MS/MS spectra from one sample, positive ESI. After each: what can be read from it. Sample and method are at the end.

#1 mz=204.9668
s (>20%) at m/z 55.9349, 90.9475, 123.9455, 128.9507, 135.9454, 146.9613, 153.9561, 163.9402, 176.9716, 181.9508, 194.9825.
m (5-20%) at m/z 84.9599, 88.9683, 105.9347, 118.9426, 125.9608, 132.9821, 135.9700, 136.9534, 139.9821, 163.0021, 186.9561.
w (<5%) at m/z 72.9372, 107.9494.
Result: Likely inorganic or metal-containing ion. RT = 0.1 min

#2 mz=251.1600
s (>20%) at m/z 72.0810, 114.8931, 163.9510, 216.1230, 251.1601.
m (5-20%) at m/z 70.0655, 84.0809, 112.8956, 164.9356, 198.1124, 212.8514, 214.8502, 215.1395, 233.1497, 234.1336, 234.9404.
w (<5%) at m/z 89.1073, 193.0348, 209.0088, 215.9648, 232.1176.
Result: Tentative composition C10H23N2O5+. Another ion of the same compound would help confirm this. Much of the strong signal is not assigned to this ion. RT = 0.3 min

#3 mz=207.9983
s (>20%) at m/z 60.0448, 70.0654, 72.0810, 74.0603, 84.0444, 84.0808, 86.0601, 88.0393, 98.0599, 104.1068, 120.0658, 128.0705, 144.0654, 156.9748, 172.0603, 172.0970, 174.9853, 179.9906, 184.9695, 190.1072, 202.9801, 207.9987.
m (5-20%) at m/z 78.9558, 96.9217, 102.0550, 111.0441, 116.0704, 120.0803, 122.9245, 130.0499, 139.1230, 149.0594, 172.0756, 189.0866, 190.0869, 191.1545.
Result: Mass differences fit C5H7NO3 to 78.9558. RT = 0.3 min

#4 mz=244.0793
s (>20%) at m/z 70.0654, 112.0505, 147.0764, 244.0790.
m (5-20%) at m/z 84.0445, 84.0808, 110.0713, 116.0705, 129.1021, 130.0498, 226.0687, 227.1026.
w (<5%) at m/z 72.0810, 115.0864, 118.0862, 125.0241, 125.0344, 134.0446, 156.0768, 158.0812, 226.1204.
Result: Likely formula C8H15NO6 ([M+Na]+, ion C8H15NNaO6+). RT = 0.3 min

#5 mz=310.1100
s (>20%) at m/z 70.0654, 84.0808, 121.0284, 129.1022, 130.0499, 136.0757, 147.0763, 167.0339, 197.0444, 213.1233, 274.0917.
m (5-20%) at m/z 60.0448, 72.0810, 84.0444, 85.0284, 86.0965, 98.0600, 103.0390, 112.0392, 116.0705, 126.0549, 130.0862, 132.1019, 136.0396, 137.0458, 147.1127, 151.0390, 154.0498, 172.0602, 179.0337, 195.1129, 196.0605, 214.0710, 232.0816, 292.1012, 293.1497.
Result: Tentatively N-acetylneuraminate, CC(=O)NC1C(O)CC(O)(C(=O)O)OC1C(O)C(O)CO or a related isomer (C11H19NO9, [M+H]+). RT = 0.3 min.
Assigned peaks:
m/z 60.0448 C2H6NO+
m/z 70.0654 C4H8N+
m/z 72.0810 C4H10N+
m/z 84.0444 C4H6NO+
m/z 84.0808 C5H10N+
m/z 85.0284 C4H5O2+
m/z 86.0965 C5H12N+
m/z 98.0600 C5H8NO+
m/z 103.0390 C4H7O3+
m/z 112.0392 C5H6NO2+
m/z 116.0705 C5H10NO2+
m/z 121.0284 C7H5O2+
m/z 126.0549 C6H8NO2+
m/z 130.0499 C5H8NO3+
m/z 130.0862 C6H12NO2+
m/z 132.1019 C6H14NO2+
m/z 136.0396 C7H6NO2+
m/z 136.0757 C8H10NO+
m/z 151.0390 C8H7O3+
m/z 154.0498 C7H8NO3+
m/z 167.0339 C8H7O4+
m/z 172.0602 C7H10NO4+
m/z 179.0337 C9H7O4+
m/z 196.0605 C9H10NO4+
m/z 197.0444 C9H9O5+
m/z 214.0710 C9H12NO5+ (loss of C2H8O4)
m/z 232.0816 C9H14NO6+ (loss of C2H6O3)
m/z 274.0917 C11H16NO7+ (loss of 2 H2O)
m/z 292.1012 C11H18NO8+ (loss of H2O)
Ranked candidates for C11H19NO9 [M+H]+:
N-acetylneuraminate, CC(=O)NC1C(O)CC(O)(C(=O)O)OC1C(O)C(O)CO 17%
Aceneuramic acid, CC(=O)NC(C(O)CC(=O)C(=O)O)C(O)C(O)C(O)CO 16%
CC(=O)NC1C(C(=O)O)OC(C(O)C(O)CO)C(O)C1O 6%
CC(=O)NC(C(O)C(O)CO)C1OC(O)(C(=O)O)CC1O 4%
CC(=O)NC1C(O)CC2(OC1C(O)C(O)CO)OC2(O)O 4%
not listed 53%

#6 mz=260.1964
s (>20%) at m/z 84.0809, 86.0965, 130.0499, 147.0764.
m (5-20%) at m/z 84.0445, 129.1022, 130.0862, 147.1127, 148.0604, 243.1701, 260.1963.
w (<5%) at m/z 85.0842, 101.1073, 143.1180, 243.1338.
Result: Likely H-Lys-Leu-OH, CC(C)CC(NC(=O)C(N)CCCCN)C(=O)O or a close isomer (C12H25N3O3, [M+H]+). RT = 0.4 min.
Assigned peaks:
m/z 84.0445 C4H6NO+
m/z 84.0809 C5H10N+
m/z 86.0965 C5H12N+
m/z 129.1022 C6H13N2O+
m/z 130.0499 C5H8NO3+
m/z 130.0862 C6H12NO2+
m/z 147.0764 C5H11N2O3+
m/z 147.1127 C6H15N2O2+
m/z 243.1701 C12H23N2O3+ (loss of NH3)
m/z 260.1963 precursor
Ranked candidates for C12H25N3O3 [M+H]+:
Lysyl-Isoleucine, CCC(C)C(NC(=O)C(N)CCCCN)C(=O)O 9%
isoleucyl-lysine, CCC(C)C(N)C(=O)NC(CCCCN)C(=O)O 5%
H-Lys-Leu-OH, CC(C)CC(NC(=O)C(N)CCCCN)C(=O)O 5%
6-amino-2-(2-aminohexanoylamino)hexanoic acid, CCCCC(N)C(=O)NC(CCCCN)C(=O)O 3%
not listed 78%

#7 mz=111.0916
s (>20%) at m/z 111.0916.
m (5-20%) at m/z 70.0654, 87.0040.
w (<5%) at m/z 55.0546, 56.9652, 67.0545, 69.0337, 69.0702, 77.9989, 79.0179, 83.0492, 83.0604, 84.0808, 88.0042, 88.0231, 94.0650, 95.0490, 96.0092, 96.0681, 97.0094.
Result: Tentative composition C6H11N2+. RT = 0.4 min

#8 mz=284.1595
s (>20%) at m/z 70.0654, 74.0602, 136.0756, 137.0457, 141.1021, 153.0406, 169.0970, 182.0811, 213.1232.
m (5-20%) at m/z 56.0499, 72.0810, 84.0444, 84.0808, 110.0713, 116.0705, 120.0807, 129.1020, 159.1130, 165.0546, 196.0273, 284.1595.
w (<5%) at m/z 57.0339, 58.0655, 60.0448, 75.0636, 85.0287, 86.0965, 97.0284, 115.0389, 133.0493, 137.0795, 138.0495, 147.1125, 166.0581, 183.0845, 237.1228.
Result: Tentatively Pro-Ala-Pro, CC(NC(=O)C1CCCN1)C(=O)N1CCCC1C(=O)O or a related isomer (C13H21N3O4, [M+H]+). RT = 0.4 min.
Assigned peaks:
m/z 56.0499 C3H6N+
m/z 57.0339 C3H5O+
m/z 70.0654 C4H8N+
m/z 72.0810 C4H10N+
m/z 74.0602 C3H8NO+
m/z 84.0444 C4H6NO+
m/z 84.0808 C5H10N+
m/z 86.0965 C5H12N+
m/z 110.0713 C5H8N3+
m/z 116.0705 C5H10NO2+
m/z 120.0807 C8H10N+
m/z 129.1020 C6H13N2O+
m/z 133.0493 C5H9O4+
m/z 136.0756 C8H10NO+
m/z 141.1021 C7H13N2O+
m/z 147.1125 C6H15N2O2+
m/z 159.1130 C7H15N2O2+
m/z 165.0546 C9H9O3+
m/z 169.0970 C8H13N2O2+
m/z 182.0811 C9H12NO3+
m/z 213.1232 C10H17N2O3+ (loss of C3H5NO)
m/z 284.1595 precursor
Ranked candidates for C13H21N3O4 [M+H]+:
Pro-Ala-Pro, CC(NC(=O)C1CCCN1)C(=O)N1CCCC1C(=O)O 58%
not listed 42%

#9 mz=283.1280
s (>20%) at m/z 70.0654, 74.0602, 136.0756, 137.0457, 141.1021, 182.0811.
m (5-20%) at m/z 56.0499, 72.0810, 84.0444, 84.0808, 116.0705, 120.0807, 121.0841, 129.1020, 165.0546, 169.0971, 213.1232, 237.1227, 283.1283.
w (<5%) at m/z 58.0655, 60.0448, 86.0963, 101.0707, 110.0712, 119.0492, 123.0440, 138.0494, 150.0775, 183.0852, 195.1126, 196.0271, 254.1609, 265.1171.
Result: Ion formula C13H19N2O5+; adduct and structure open. RT = 0.4 min.
Assigned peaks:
m/z 56.0499 C3H6N+
m/z 70.0654 C4H8N+
m/z 72.0810 C4H10N+
m/z 74.0602 C3H8NO+
m/z 84.0444 C4H6NO+
m/z 84.0808 C5H10N+
m/z 116.0705 C5H10NO2+
m/z 120.0807 C8H10N+
m/z 129.1020 C6H13N2O+
m/z 136.0756 C8H10NO+
m/z 141.1021 C7H13N2O+
m/z 165.0546 C9H9O3+
m/z 169.0971 C8H13N2O2+
m/z 182.0811 C9H12NO3+
m/z 213.1232 C10H17N2O3+ (loss of C3H2O2)
m/z 237.1227 C12H17N2O3+ (loss of CH2O2)
m/z 283.1283 precursor

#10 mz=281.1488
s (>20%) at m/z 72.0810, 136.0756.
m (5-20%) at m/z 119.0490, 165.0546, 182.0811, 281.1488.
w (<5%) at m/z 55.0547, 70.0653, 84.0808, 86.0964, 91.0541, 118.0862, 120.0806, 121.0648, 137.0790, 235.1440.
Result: Tentatively Val-Tyr, CC(C)C(N)C(=O)NC(Cc1ccc(O)cc1)C(=O)O or a related isomer (C14H20N2O4, [M+H]+). RT = 0.6 min.
Assigned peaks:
m/z 55.0547 C4H7+
m/z 72.0810 C4H10N+
m/z 119.0490 C8H7O+
m/z 136.0756 C8H10NO+
m/z 165.0546 C9H9O3+
m/z 182.0811 C9H12NO3+ (loss of C5H9NO)
m/z 281.1488 precursor
Ranked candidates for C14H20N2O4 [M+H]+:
Val-Tyr, CC(C)C(N)C(=O)NC(Cc1ccc(O)cc1)C(=O)O 22%
Tyrosyl-Valine, CC(C)C(NC(=O)C(N)Cc1ccc(O)cc1)C(=O)O 5%
not listed 73%

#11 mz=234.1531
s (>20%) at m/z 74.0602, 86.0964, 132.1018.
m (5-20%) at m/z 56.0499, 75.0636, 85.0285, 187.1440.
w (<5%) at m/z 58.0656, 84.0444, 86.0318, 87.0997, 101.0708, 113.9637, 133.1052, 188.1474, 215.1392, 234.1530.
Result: Likely formula C10H20N2O4 ([M+H]+, ion C10H21N2O4+). The selected precursor is its M+1 isotope peak. RT = 0.6 min

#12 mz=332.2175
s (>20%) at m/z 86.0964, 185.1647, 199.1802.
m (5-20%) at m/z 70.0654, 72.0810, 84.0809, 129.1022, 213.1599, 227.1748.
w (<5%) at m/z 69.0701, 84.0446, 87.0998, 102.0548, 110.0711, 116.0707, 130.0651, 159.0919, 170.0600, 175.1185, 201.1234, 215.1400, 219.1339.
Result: Likely formula C15H29N3O5 ([M+H]+, ion C15H30N3O5+). Likely class: Polypeptides. RT = 0.6 min.
Assigned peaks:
m/z 70.0654 C4H8N+
m/z 72.0810 C4H10N+
m/z 84.0809 C5H10N+
m/z 86.0964 C5H12N+
m/z 129.1022 C6H13N2O+
m/z 159.0919 C10H11N2+
m/z 185.1647 C10H21N2O+
m/z 199.1802 C11H23N2O+
m/z 213.1599 C11H21N2O2+
m/z 219.1339 C9H19N2O4+
m/z 227.1748 C12H23N2O2+
Ranked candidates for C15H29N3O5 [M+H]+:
Ile-Ile-Ser, CCC(C)C(N)C(=O)NC(C(=O)NC(CO)C(=O)O)C(C)CC 9%
Ile-Leu-Ser, CCC(C)C(N)C(=O)NC(CC(C)C)C(=O)NC(CO)C(=O)O 8%
Leu-Ile-Ser, CCC(C)C(NC(=O)C(N)CC(C)C)C(=O)NC(CO)C(=O)O 7%
Leu-Leu-Ser, CC(C)CC(N)C(=O)NC(CC(C)C)C(=O)NC(CO)C(=O)O 5%
not listed 71%

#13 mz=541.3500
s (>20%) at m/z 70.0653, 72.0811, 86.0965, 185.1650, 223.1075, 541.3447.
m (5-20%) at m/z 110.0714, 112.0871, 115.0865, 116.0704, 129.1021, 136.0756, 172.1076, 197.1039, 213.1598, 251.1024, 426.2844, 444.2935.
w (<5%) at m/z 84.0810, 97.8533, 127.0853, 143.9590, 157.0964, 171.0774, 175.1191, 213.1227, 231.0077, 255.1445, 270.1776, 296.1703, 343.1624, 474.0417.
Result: Fragments with one fitting formula: 172.1076 C7H14N3O2+, 116.0704 C5H10NO2+, 115.0865 C5H11N2O+, 86.0965 C5H12N+, 84.0810 C5H10N+, 72.0811 C4H10N+, 70.0653 C4H8N+. RT = 0.7 min

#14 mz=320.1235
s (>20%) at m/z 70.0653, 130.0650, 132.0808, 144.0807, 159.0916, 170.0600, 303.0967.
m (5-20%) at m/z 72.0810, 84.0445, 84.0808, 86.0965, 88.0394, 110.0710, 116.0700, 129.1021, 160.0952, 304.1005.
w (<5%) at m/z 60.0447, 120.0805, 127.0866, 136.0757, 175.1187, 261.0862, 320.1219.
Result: Likely Tryptophyl-Aspartate, NC(Cc1c[nH]c2ccccc12)C(=O)NC(CC(=O)O)C(=O)O or a close isomer (C15H17N3O5, [M+H]+). RT = 0.7 min.
Assigned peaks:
m/z 60.0447 C2H6NO+
m/z 70.0653 C4H8N+
m/z 72.0810 C4H10N+
m/z 84.0445 C4H6NO+
m/z 84.0808 C5H10N+
m/z 86.0965 C5H12N+
m/z 88.0394 C3H6NO2+
m/z 110.0710 C5H8N3+
m/z 116.0700 C5H10NO2+
m/z 120.0805 C8H10N+
m/z 129.1021 C6H13N2O+
m/z 130.0650 C9H8N+
m/z 132.0808 C9H10N+
m/z 136.0757 C8H10NO+
m/z 144.0807 C10H10N+
m/z 159.0916 C10H11N2+
m/z 170.0600 C11H8NO+
m/z 303.0967 C15H15N2O5+ (loss of NH3)
m/z 320.1219 precursor
Ranked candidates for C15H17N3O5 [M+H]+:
Tryptophyl-Aspartate, NC(Cc1c[nH]c2ccccc12)C(=O)NC(CC(=O)O)C(=O)O 72%
not listed 28%

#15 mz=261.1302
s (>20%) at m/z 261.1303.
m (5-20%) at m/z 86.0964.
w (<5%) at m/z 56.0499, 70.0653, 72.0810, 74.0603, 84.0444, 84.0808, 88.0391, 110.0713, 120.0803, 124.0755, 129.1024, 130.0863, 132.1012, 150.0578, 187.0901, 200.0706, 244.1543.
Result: Fragments with one fitting formula: 120.0803 C8H10N+, 86.0964 C5H12N+, 84.0808 C5H10N+, 56.0499 C3H6N+. RT = 0.8 min

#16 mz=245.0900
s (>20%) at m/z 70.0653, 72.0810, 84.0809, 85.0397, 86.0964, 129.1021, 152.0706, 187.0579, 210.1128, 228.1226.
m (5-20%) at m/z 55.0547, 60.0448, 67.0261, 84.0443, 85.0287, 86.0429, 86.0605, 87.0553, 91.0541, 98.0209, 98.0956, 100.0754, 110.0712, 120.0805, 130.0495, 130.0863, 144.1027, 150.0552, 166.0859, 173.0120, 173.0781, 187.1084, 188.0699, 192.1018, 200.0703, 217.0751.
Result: Tentatively Glycyl-phenylalanine, NCC(=O)NC(Cc1ccccc1)C(=O)O or a related isomer (C11H14N2O3, [M+Na]+). Another ion of the same compound would help confirm this. RT = 0.8 min.
Assigned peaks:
m/z 55.0547 C4H7+
m/z 60.0448 C2H6NO+
m/z 70.0653 C4H8N+
m/z 72.0810 C4H10N+
m/z 84.0443 C4H6NO+
m/z 84.0809 C5H10N+
m/z 85.0287 C4H5O2+
m/z 85.0397 C3H5N2O+
m/z 86.0605 C4H8NO+
m/z 86.0964 C5H12N+
m/z 87.0553 C3H7N2O+
m/z 91.0541 C7H7+
m/z 98.0209 C2H5NNaO2+
m/z 98.0956 C6H12N+
m/z 100.0754 C5H10NO+
m/z 120.0805 C8H10N+
m/z 130.0495 C5H8NO3+
m/z 130.0863 C6H12NO2+
m/z 150.0552 C8H8NO2+ (loss of C3H6NNaO)
m/z 152.0706 C8H10NO2+ (loss of C3H4NNaO)
m/z 166.0859 C9H12NO2+ (loss of C2H2NNaO)
m/z 188.0699 C11H10NO2+ (loss of H4NNaO)
m/z 192.1018 C11H14NO2+ (loss of NNaO)

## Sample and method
Organism: Homo sapiens
Acquired on: Q Exactive
Sample metadata: extract: 80% methanol; time: waking; material: saliva
Data set: SEED - Saliva Dataset
Tags: saliva, human, SEED
Repository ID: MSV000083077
